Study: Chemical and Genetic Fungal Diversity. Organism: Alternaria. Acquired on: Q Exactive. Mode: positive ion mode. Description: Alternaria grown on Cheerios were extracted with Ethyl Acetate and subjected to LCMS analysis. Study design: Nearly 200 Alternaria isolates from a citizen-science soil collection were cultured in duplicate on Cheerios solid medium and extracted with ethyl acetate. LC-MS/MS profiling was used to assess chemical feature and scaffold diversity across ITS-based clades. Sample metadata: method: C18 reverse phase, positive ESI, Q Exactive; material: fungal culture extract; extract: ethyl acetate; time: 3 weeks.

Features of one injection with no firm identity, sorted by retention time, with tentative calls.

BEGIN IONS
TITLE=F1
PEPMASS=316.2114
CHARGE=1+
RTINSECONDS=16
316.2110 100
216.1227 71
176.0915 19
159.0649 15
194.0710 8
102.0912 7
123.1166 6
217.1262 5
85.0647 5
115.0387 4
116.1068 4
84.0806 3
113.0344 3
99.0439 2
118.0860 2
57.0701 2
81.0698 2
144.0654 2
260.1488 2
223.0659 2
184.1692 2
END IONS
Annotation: Tentatively COC(=O)CCC(=O)OCCN1C(C)(C)CC(O)CC1(C)C (C16H29NO5, [M+H]+).
Peak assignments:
84.0806 = C5H10N+
85.0647 = C5H9O+
102.0912 = C5H12NO+
115.0387 = C5H7O3+
116.1068 = C6H14NO+
123.1166 = C9H15+
159.0649 = C7H11O4+
176.0915 = C7H14NO4+
216.1227 = C10H18NO4+
316.2110 = C16H30NO5+ (precursor)
Structure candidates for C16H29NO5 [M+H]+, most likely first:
COC(=O)CCC(=O)OCCN1C(C)(C)CC(O)CC1(C)C, p=0.64
C=C(CC(=O)OC)OOCCN1C(C)(C)CC(O)CC1(C)C, p=0.06
COC(=O)CCC(=O)OCCN1C(C)(C)CCC(O)C1(C)C, p=0.03
none of these, p=0.27

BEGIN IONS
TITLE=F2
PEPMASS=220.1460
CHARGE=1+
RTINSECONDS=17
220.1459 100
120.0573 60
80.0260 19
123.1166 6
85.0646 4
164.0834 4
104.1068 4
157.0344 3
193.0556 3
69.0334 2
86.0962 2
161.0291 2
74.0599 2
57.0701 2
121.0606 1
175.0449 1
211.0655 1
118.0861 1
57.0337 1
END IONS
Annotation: Likely formula C11H22ClNO ([M+H]+, ion C11H23ClNO+).
Peak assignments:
80.0260 = C2H7ClN+
85.0646 = C5H9O+
104.1068 = C5H14NO+
120.0573 = C5H11ClN+
123.1166 = C9H15+
164.0834 = C7H15ClNO+
220.1459 = C11H23ClNO+ (precursor)
Structure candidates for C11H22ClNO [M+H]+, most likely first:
CC1(C)CC(O)CC(C)(C)N1CCCl (in silico), p=0.16
none of these, p=0.84

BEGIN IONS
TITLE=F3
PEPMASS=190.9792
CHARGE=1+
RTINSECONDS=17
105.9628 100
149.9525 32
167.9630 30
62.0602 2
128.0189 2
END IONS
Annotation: Likely inorganic or metal-containing ion.

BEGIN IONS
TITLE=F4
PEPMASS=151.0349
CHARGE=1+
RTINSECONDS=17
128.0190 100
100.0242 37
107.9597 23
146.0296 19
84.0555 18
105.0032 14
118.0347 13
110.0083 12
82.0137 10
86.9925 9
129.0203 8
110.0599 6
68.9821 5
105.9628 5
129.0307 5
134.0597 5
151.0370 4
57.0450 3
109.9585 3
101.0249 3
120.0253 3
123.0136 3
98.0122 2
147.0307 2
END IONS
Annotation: Reads as magnesium adduct ion (MgC5H7N2O2+).

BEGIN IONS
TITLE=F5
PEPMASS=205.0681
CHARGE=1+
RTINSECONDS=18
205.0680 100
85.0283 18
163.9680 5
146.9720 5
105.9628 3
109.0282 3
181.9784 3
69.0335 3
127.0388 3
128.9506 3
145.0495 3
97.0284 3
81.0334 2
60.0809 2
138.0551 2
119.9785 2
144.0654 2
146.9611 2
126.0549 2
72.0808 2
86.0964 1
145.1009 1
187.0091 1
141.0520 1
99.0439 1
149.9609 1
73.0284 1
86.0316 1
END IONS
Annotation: [M+Na]+ of C6H14O6; probably Mannitol, OCC(O)C(O)C(O)C(O)CO or a near isomer. This scan alone may not settle the call.
Peak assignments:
69.0335 = C4H5O+
73.0284 = C3H5O2+
81.0334 = C5H5O+
85.0283 = C4H5O2+
97.0284 = C5H5O2+
99.0439 = C5H7O2+
109.0282 = C6H5O2+
127.0388 = C6H7O3+
141.0520 = C5H10NaO3+
145.0495 = C6H9O4+
205.0680 = C6H14NaO6+ (precursor)
Structure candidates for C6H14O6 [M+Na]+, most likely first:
Mannitol, OCC(O)C(O)C(O)C(O)CO, p=0.83
none of these, p=0.17

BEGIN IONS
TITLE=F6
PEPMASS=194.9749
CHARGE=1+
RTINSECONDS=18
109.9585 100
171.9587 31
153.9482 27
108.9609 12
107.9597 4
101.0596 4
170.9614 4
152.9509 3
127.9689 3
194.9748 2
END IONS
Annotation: Likely inorganic or metal-containing ion.

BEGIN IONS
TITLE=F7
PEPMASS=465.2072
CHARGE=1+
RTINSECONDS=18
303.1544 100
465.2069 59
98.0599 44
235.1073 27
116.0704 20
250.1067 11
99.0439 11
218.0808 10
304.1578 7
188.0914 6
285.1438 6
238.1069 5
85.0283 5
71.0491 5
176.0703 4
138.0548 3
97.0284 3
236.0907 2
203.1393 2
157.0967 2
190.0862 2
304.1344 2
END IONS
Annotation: Tentatively COC1=C(NC(CCC(N)=O)COC2OC(CO)C(O)C(O)C2O)CC(O)(CO)CC1=O or a related isomer (C19H32N2O11, [M+H]+).
Peak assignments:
71.0491 = C4H7O+
85.0283 = C4H5O2+
98.0599 = C5H8NO+
99.0439 = C5H7O2+
116.0704 = C5H10NO2+
176.0703 = C10H10NO2+
188.0914 = C8H14NO4+
218.0808 = C12H12NO3+
235.1073 = C12H15N2O3+
238.1069 = C12H16NO4+
250.1067 = C13H16NO4+
285.1438 = C13H21N2O5+
303.1544 = C13H23N2O6+
465.2069 = C19H33N2O11+ (precursor)
Structure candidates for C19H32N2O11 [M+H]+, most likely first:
COC1=C(NC(CCC(N)=O)COC2OC(CO)C(O)C(O)C2O)CC(O)(CO)CC1=O, p=0.26
COC1=C(NC(CCC(N)=O)COC2C(CO)OC(O)C(O)C2O)CC(O)(CO)CC1=O, p=0.13
none of these, p=0.61

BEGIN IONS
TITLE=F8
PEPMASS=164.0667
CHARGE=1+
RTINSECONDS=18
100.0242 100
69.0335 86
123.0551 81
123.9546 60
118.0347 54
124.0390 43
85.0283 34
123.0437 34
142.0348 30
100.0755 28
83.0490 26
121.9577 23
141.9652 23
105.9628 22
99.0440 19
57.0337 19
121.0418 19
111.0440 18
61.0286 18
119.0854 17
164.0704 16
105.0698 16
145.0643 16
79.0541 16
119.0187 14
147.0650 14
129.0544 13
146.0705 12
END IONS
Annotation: Fragments with one fitting formula: 147.0650 C6H11O4+, 119.0854 C9H11+, 111.0440 C6H7O2+, 105.0698 C8H9+, 100.0755 C5H10NO+, 99.0440 C5H7O2+, 85.0283 C4H5O2+, 83.0490 C5H7O+, 79.0541 C6H7+, 69.0335 C4H5O+, 61.0286 C2H5O2+, 57.0337 C3H5O+.

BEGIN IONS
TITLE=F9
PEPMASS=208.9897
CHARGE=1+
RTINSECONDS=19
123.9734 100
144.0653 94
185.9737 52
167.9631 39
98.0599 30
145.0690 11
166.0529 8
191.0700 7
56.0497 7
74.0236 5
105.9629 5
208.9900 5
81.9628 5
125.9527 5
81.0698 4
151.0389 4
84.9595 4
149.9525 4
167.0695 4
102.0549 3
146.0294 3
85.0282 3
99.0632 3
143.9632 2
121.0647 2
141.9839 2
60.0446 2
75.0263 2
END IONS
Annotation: Reads as calcium adduct ion (CaC3H9N2O4S+).

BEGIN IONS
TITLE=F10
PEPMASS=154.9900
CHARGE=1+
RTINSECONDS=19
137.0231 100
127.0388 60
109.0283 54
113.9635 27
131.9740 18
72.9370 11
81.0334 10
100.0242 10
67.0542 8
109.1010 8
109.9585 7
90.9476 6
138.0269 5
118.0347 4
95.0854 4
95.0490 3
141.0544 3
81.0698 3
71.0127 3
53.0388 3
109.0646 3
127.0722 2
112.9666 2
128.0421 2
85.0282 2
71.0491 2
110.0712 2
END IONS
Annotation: Reads as iron adduct ion (FeC4H7N2O+). This scan alone may not settle the call.

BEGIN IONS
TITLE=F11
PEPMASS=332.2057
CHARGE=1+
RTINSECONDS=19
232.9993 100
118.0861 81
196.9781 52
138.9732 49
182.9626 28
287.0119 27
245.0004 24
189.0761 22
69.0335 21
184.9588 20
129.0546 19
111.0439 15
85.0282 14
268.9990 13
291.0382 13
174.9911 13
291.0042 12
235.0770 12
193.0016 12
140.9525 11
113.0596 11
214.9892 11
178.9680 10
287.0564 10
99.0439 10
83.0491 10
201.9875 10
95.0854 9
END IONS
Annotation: Tentative composition C16H30NO6+. This scan alone may not settle the call. Much of the strong signal is not assigned to this ion.

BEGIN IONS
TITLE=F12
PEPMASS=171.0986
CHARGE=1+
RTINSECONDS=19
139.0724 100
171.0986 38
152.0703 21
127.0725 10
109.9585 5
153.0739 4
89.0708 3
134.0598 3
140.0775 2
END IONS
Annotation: [M+H]+ of C5H10N6O, probably 2-N-(methoxymethyl)-1,3,5-triazine-2,4,6-triamine, COCNc1nc(N)nc(N)n1.
Structure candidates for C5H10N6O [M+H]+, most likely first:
2-N-(methoxymethyl)-1,3,5-triazine-2,4,6-triamine, COCNc1nc(N)nc(N)n1, p=0.73
none of these, p=0.27

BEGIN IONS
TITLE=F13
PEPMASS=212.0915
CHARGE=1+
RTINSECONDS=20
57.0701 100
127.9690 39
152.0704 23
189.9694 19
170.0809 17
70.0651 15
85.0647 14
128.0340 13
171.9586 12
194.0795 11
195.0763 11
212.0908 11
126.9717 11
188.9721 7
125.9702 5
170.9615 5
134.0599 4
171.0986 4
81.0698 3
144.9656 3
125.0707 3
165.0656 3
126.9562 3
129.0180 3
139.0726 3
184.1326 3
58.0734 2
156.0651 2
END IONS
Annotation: The ion is C10H14NO4+. This scan alone may not settle the call.
Peak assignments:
57.0701 = C4H9+
70.0651 = C4H8N+
85.0647 = C5H9O+
128.0340 = C5H6NO3+
152.0704 = C8H10NO2+
170.0809 = C8H12NO3+
212.0908 = C10H14NO4+ (precursor)

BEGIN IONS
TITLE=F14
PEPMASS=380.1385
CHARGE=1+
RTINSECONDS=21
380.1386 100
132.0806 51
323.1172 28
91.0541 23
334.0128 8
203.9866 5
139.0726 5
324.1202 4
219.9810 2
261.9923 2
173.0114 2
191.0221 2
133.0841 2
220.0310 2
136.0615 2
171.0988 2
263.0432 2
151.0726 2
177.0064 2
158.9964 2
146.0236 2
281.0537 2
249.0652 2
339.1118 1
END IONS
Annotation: [M+H]+ of C24H17N3O2, probably Benzomalvin B, CN1C(=O)c2ccccc2-n2c(nc3ccccc3c2=O)C1=Cc1ccccc1. This scan alone may not settle the call.
Peak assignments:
91.0541 = C7H7+ benzyl/tropylium
132.0806 = C9H10N+
323.1172 = C22H15N2O+
380.1386 = C24H18N3O2+ (precursor)
Structure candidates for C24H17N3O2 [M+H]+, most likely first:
Benzomalvin B, CN1C(=O)c2ccccc2-n2c(nc3ccccc3c2=O)C1=Cc1ccccc1, p=0.78
none of these, p=0.22

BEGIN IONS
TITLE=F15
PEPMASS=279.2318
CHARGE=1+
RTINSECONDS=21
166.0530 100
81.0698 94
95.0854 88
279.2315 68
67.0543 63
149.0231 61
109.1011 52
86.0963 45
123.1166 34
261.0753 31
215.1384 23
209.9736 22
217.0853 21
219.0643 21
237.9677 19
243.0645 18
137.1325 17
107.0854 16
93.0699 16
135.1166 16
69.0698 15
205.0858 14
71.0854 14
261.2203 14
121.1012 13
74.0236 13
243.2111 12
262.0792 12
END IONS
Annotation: Losses from the precursor: H2O to 261.2203, 2 H2O to 243.2111. Fragments with one fitting formula: 137.1325 C10H17+, 135.1166 C10H15+, 123.1166 C9H15+, 121.1012 C9H13+, 109.1011 C8H13+, 107.0854 C8H11+, 95.0854 C7H11+, 93.0699 C7H9+, 86.0963 C5H12N+, 81.0698 C6H9+, 74.0236 C2H4NO2+, 71.0854 C5H11+, 69.0698 C5H9+, 67.0543 C5H7+. Possible markers: 86.0963 (leucine or isoleucine immonium).

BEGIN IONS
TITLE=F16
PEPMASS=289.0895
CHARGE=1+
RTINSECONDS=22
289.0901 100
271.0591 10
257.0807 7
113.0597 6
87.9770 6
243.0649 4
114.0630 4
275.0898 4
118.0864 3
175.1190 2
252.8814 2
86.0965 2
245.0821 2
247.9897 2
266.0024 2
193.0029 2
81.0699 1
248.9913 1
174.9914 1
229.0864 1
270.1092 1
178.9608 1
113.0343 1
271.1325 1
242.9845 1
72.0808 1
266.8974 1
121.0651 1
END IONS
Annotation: Fragments with one fitting formula: 121.0651 C8H9O+, 118.0864 C5H12NO2+, 113.0597 C6H9O2+, 113.0343 C4H5N2O2+, 86.0965 C5H12N+, 81.0699 C6H9+, 72.0808 C4H10N+. Possible markers: 86.0965 (leucine or isoleucine immonium).

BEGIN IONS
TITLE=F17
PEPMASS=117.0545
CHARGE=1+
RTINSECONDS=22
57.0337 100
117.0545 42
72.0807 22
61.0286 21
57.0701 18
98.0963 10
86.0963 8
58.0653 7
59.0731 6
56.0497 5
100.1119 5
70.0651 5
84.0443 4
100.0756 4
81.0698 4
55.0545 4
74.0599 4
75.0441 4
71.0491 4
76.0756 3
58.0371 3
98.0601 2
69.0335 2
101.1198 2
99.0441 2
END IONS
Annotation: Likely formula C5H8O3 ([M+H]+, ion C5H9O3+).
Peak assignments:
57.0337 = C3H5O+
61.0286 = C2H5O2+
117.0545 = C5H9O3+ (precursor)

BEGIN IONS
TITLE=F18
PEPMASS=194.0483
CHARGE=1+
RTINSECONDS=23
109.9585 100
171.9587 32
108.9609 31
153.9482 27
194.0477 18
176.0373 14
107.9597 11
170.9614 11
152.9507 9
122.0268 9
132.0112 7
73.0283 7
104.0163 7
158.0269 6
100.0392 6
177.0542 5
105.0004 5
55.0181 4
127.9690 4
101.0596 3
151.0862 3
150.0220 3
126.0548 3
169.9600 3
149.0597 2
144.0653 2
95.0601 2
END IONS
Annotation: Losses from the precursor: H2O to 176.0373. Fragments with one fitting formula: 100.0392 C4H6NO2+, 73.0283 C3H5O2+.

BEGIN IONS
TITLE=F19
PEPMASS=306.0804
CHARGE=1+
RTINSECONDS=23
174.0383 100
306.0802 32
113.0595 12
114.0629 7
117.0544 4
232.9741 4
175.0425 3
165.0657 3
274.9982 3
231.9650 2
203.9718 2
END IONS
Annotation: [M+Na]+ of C10H13N5O5; probably Guanosine, Nc1nc2c(ncn2C2OC(CO)C(O)C2O)c(=O)[nH]1 or a near isomer. Likely class: Purine nucleosides.
Peak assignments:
113.0595 = C6H9O2+
117.0544 = C5H9O3+
174.0383 = C5H5N5NaO+
306.0802 = C10H13N5NaO5+ (precursor)
Structure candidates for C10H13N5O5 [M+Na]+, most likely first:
Guanosine, Nc1nc2c(ncn2C2OC(CO)C(O)C2O)c(=O)[nH]1, p=0.38
none of these, p=0.62
